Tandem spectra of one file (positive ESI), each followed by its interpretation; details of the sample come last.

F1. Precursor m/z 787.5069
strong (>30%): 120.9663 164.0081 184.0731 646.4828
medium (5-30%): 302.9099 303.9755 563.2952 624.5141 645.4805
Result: Composition C43H74NNaO8P+; not identified further. Class: Glycerophospholipids. The selected precursor is its M+1 isotope peak. Confidence 0.96. Retention time: 10.2 min. CE 30.

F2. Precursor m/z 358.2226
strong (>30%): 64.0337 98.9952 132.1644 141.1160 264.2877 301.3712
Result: Best ion formula, uncertain: C18H32NO6+. This ion alone may not settle the call. Some main peaks are unassigned, so the spectrum may be mixed. The spectrum may be mixed. Retention time: 10.3 min. CE 30.

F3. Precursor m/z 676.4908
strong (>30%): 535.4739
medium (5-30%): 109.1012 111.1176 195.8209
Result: Composition C36H71NO8P+; not identified further. Retention time: 10.2 min. CE 30.

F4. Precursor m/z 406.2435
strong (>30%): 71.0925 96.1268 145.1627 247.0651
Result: Best ion formula, uncertain: C19H36NO8+. A better scan would help confirm this. Some main peaks are unassigned, so the spectrum may be mixed. Retention time: 10.2 min. CE 30.

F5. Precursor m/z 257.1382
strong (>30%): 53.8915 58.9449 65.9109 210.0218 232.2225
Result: Best ion formula, uncertain: C13H21O5+. This ion alone may not settle the call. Some main peaks are unassigned, so the spectrum may be mixed. Retention time: 10.3 min. CE 30.

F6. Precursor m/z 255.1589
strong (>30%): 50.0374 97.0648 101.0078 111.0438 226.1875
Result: Best ion formula, uncertain: C14H23O4+. A better scan would help confirm this. The spectrum may be mixed. Retention time: 10.3 min. CE 30.

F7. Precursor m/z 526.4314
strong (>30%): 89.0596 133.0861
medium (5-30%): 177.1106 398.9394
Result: Best ion formula, uncertain: C27H60NO8+. A better scan would help confirm this. Confidence 0.83. Retention time: 10.3 min. CE 30.

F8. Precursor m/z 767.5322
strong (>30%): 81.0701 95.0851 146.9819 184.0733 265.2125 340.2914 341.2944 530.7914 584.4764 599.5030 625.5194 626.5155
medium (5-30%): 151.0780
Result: Best ion formula, uncertain: C42H76N2O8P+. This ion alone may not settle the call. Confidence 0.88. Retention time: 10.3 min. CE 30.
Peaks:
  81.0701 C6H9+
  95.0851 C7H11+
  184.0733 C5H15NO4P+
  265.2125 C12H29N2O4+
  341.2944 C23H37N2+
  599.5030 C39H67O4+

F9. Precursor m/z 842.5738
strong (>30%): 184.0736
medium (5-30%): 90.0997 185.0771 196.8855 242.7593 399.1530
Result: Best ion formula, uncertain: C45H82N2O10P+. The spectrum may be mixed. Retention time: 10.2 min. CE 30.

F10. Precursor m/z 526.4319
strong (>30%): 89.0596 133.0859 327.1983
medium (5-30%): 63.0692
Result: Ion C27H60NO8+, likely [M+NH4]+ of C27H56O8; structure open. A better scan would help confirm this. Confidence 0.86. Retention time: 10.2 min. CE 30.
Candidates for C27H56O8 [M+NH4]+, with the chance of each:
  CCCCCCCCCCCCCOCCOCCOCCOCCOCCOCCOCCO, p=22%
  CC(C)CCCCCCCCCCOCCOCCOCCOCCOCCOCCOCCO, p=6%
  CCCCCCCCCCCC(C)OCCOCCOCCOCCOCCOCCOCCO (in silico), p=3%
  not listed, p=69%

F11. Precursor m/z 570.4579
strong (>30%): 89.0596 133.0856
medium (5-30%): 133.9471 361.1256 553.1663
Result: Ion C29H64NO9+, likely [M+NH4]+ of C29H60O9; structure open. A better scan would help confirm this. Confidence 0.79. Retention time: 10.3 min. CE 30.
Candidates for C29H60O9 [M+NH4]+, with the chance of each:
  CCCCCCCCCCCCCOCCOCCOCCOCCOCCOCCOCCOCCO, p=23%
  CC(C)CCCCCCCCCCOCCOCCOCCOCCOCCOCCOCCOCCO, p=3%
  not listed, p=74%
Peaks:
  89.0596 C4H9O2+
  133.0856 C6H13O3+

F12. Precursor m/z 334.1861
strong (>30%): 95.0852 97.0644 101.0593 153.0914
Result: Best ion formula, uncertain: C15H28NO7+. A better scan would help confirm this. Confidence 0.88. Retention time: 10.2 min. CE 30.
Peaks:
  95.0852 C7H11+
  97.0644 C6H9O+
  101.0593 C5H9O2+
  153.0914 C9H13O2+

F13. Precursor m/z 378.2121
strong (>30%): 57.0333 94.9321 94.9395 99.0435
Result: Ion C17H32NO8+, likely [M+NH4]+ of C17H28O8; structure open. A better scan would help confirm this. Confidence 0.86. Retention time: 10.3 min. CE 30.
Candidates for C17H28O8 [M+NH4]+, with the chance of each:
  C(OCC(COCC1CO1)(COCC1CO1)COCC1CO1)C1CO1, p=34%
  CCC(=O)OCC(COC(=O)CC)(COC(=O)CC)COC(=O)CC, p=5%
  not listed, p=61%
Peaks:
  57.0333 C3H5O+
  99.0435 C5H7O2+

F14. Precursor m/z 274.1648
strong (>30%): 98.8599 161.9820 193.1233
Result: Best ion formula, uncertain: C13H24NO5+. A better scan would help confirm this. Retention time: 10.2 min. CE 30.

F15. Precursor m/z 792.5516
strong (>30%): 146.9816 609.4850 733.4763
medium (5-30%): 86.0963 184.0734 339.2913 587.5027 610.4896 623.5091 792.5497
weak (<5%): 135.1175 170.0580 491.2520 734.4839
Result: Best ion formula, uncertain: C43H80NNaO8P+. Confidence 0.57. Retention time: 10.3 min. CE 30.
Peaks:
  86.0963 C5H12N+
  146.9816 C2H5NaO4P+
  587.5027 C38H67O4+
  733.4763 C40H71NaO8P+ (loss of C3H9N)
  792.5497 C43H80NNaO8P+ precursor

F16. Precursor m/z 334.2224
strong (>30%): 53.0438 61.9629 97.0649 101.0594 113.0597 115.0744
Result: Best ion formula, uncertain: C16H32NO6+. Confidence 0.89. The spectrum may be mixed. Retention time: 10.3 min. CE 30.
Peaks:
  97.0649 C6H9O+
  101.0594 C5H9O2+
  113.0597 C6H9O2+
  115.0744 C6H11O2+

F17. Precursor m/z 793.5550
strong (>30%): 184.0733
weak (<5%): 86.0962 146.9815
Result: Best ion formula, uncertain: C45H79NO8P+. The selected precursor is its M+1 isotope peak. Confidence 0.76. Retention time: 10.3 min. CE 30.

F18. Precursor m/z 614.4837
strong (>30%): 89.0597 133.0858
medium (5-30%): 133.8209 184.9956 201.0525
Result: Ion C31H68NO10+, likely [M+NH4]+ of C31H64O10; structure open. Confidence 0.72. Retention time: 10.3 min. CE 30.
Candidates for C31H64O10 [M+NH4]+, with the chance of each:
  CCCCCCCCCCCCCOCCOCCOCCOCCOCCOCCOCCOCCOCCO, p=26%
  not listed, p=74%
Peaks:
  89.0597 C4H9O2+
  133.0858 C6H13O3+

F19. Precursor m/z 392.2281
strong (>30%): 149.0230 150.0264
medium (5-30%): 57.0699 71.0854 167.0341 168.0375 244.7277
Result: Best ion formula, uncertain: C18H34NO8+. This spectrum alone may not be enough to confirm it. Confidence 0.66. The spectrum may be mixed. Retention time: 10.2 min. CE 30.
Peaks:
  57.0699 C4H9+
  71.0854 C5H11+
  149.0230 C8H5O3+
  167.0341 C8H7O4+

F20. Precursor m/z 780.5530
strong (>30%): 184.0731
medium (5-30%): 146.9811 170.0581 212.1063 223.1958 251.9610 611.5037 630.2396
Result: Ion C44H79NO8P+, likely [M+H]+ of C44H78NO8P; structure open. Class: Glycerophospholipids. Confidence 0.96. Retention time: 10.2 min. CE 30.
Candidates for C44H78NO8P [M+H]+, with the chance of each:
  PE-NMe2(22:5(7Z,10Z,13Z,16Z,19Z)/15:0), CCC=CCC=CCC=CCC=CCC=CCCCCCC(=O)OCC(COP(=O)(O)OCCN(C)C)OC(=O)CCCCCCCCCCCCCC, p=11%
  PE-NMe2(15:0/22:5(7Z,10Z,13Z,16Z,19Z)), CCC=CCC=CCC=CCC=CCC=CCCCCCC(=O)OC(COC(=O)CCCCCCCCCCCCCC)COP(=O)(O)OCCN(C)C, p=6%
  not listed, p=83%
Peaks:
  170.0581 C4H13NO4P+
  184.0731 C5H15NO4P+
  212.1063 C14H14NO+
  611.5037 C40H67O4+

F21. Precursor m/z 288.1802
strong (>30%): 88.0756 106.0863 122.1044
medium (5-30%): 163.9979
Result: Best ion formula, uncertain: C14H26NO5+. Confidence 0.72. The spectrum may be mixed. Retention time: 10.2 min. CE 30.
Peaks:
  88.0756 C4H10NO+
  106.0863 C4H12NO2+

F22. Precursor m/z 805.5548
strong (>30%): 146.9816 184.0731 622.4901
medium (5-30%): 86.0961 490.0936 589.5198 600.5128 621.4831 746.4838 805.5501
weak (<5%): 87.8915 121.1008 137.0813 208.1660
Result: Composition C44H80NNaO8P+; not identified further. Class: Glycerophospholipids. The selected precursor is its M+1 isotope peak. Confidence 0.97. Retention time: 10.3 min. CE 30.

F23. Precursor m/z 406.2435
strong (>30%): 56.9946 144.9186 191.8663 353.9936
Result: Best ion formula, uncertain: C19H36NO8+. A better scan would help confirm this. Some main peaks are unassigned, so the spectrum may be mixed. Retention time: 10.3 min. CE 30.

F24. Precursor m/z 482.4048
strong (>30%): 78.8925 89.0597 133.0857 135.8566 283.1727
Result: Ion C25H56NO7+, likely [M+NH4]+ of C25H52O7; structure open. A better scan would help confirm this. Confidence 0.89. Retention time: 10.3 min. CE 30.
Candidates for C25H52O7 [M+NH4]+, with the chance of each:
  CCCCCCCCCCCCCOCCOCCOCCOCCOCCOCCO, p=34%
  not listed, p=66%

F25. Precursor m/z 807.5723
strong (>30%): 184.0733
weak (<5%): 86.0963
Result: Likely the lipid PC 38:6 (C46H80NO8P, [M+H]+). The selected precursor is its M+1 isotope peak. Confidence 0.88. Retention time: 10.3 min. CE 30.

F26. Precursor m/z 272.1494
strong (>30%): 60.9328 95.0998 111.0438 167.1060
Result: Best ion formula, uncertain: C13H22NO5+. A better scan would help confirm this. Confidence 0.86. Retention time: 10.3 min. CE 30.
Peaks:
  111.0438 C6H7O2+
  167.1060 C10H15O2+

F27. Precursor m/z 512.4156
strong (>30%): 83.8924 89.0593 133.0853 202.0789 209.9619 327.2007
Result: Ion C26H58NO8+, likely [M+NH4]+ of C26H54O8; structure open. Class: Organooxygen compounds. Confidence 0.90. Retention time: 10.2 min. CE 30.
Candidates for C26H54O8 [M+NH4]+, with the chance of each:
  Dodecylheptaglycol, CCCCCCCCCCCCOCCOCCOCCOCCOCCOCCOCCO, p=30%
  CCCCCCCCCCC(C)OCCOCCOCCOCCOCCOCCOCCO (in silico), p=5%
  not listed, p=65%
Peaks:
  89.0593 C4H9O2+
  133.0853 C6H13O3+
  327.2007 C14H31O8+

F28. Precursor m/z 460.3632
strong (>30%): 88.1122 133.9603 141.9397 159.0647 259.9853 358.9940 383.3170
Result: Composition C25H50NO6+; not identified further. A better scan would help confirm this. The spectrum may be mixed. Retention time: 10.3 min. CE 30.

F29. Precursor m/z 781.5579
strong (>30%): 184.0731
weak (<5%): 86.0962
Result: Likely the lipid PC 36:5 (C44H78NO8P, [M+H]+). The selected precursor is its M+1 isotope peak. Confidence 0.76. Retention time: 10.2 min. CE 30.

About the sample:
Source: Caenorhabditis elegans
Acquired on: Thermo Orbitrap ID-X Tribrid
This injection: material: whole worms (day 1 adults); medium: NGM plates with OP50, 51 mM NaCl; method: positive mode lipidomics, C18; genotype: wild type; time: day 1 adult; chromatography: Reversed phase; Thermo Accucore Vanquish C18+ UHPLC (100 x 2.1mm, 1.5um)
Title: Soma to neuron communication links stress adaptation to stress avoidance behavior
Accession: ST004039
